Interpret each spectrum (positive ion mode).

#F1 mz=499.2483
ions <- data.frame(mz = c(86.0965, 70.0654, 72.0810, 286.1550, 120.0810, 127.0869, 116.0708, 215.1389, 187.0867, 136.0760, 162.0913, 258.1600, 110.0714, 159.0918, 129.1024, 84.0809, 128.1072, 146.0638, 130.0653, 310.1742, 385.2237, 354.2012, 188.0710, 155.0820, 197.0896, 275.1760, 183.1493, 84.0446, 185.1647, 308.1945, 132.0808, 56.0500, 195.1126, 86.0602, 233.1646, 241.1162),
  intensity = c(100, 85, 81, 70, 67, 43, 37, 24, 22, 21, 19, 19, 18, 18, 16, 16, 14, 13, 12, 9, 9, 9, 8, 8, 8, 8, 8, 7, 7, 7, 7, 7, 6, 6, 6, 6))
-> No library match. Candidate ion formulas, none certain: C25H35N6O3S+, score 0.17. Fragments with one fitting formula: 159.0918 C10H11N2+, 155.0820 C7H11N2O2+, 136.0760 C8H10NO+, 132.0808 C9H10N+, 130.0653 C9H8N+, 129.1024 C6H13N2O+, 128.1072 C7H14NO+, 127.0869 C6H11N2O+, 120.0810 C8H10N+, 116.0708 C5H10NO2+, 110.0714 C5H8N3+, 86.0965 C5H12N+, 86.0602 C4H8NO+, 84.0809 C5H10N+, 84.0446 C4H6NO+, 72.0810 C4H10N+, 70.0654 C4H8N+, 56.0500 C3H6N+. RT = 2.9 min

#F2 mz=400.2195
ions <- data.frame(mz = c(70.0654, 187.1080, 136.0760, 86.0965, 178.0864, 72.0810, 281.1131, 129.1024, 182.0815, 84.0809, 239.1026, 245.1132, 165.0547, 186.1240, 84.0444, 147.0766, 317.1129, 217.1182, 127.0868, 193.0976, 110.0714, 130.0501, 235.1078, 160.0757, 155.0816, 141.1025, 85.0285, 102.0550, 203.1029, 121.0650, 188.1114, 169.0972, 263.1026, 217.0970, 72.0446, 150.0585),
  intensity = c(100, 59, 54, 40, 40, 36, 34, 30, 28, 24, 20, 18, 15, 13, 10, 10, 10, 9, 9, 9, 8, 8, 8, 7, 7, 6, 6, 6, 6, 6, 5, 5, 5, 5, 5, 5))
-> Ion formula probably C17H30N5O6+. RT = 0.5 min.
Peaks: 70.0654 C4H8N+; 72.0446 C3H6NO+; 72.0810 C4H10N+; 84.0444 C4H6NO+; 84.0809 C5H10N+; 85.0285 C4H5O2+; 86.0965 C5H12N+; 102.0550 C4H8NO2+; 110.0714 C5H8N3+; 121.0650 C8H9O+; 127.0868 C6H11N2O+; 129.1024 C6H13N2O+; 130.0501 C5H8NO3+; 136.0760 C8H10NO+; 141.1025 C7H13N2O+; 147.0766 C5H11N2O3+; 155.0816 C7H11N2O2+; 160.0757 C10H10NO+; 165.0547 C9H9O3+; 169.0972 C8H13N2O2+; 178.0864 C10H12NO2+; 182.0815 C9H12NO3+; 186.1240 C8H16N3O2+; 187.1080 C8H15N2O3+; 193.0976 C10H13N2O2+; 203.1029 C8H15N2O4+; 217.0970 C12H13N2O2+; 217.1182 C9H17N2O4+; 235.1078 C12H15N2O3+; 239.1026 C11H15N2O4+; 245.1132 C10H17N2O5+; 281.1131 C13H17N2O5+

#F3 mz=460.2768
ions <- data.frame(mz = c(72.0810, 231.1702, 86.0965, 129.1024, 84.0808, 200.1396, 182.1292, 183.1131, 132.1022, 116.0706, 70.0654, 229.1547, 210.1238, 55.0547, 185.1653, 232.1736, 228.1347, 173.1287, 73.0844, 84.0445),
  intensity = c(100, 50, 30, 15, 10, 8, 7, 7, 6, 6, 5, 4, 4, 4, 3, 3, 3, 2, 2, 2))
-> Ion formula probably C20H38N5O7+. RT = 1.0 min.
Peaks: 70.0654 C4H8N+; 72.0810 C4H10N+; 84.0808 C5H10N+; 86.0965 C5H12N+; 116.0706 C5H10NO2+; 129.1024 C6H13N2O+; 132.1022 C6H14NO2+; 182.1292 C9H16N3O+; 183.1131 C9H15N2O2+; 200.1396 C9H18N3O2+; 210.1238 C10H16N3O2+; 229.1547 C11H21N2O3+; 231.1702 C11H23N2O3+

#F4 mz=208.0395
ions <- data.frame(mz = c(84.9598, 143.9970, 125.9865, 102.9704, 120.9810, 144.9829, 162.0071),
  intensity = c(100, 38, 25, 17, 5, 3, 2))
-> Probably not a sample metabolite as such: calcium adduct ion, CaC7H10N3O2+. RT = 8.5 min

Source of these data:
Sample origin: Clostridium histolytica
Acquired on: Q Exactive
Preparation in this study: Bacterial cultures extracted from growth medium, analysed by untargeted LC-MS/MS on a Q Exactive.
This injection: material: bacterial culture; time: 0 h; strain: G900142225 | Hathewaya histolytica AO25; treatment: no bile acids (control)
Data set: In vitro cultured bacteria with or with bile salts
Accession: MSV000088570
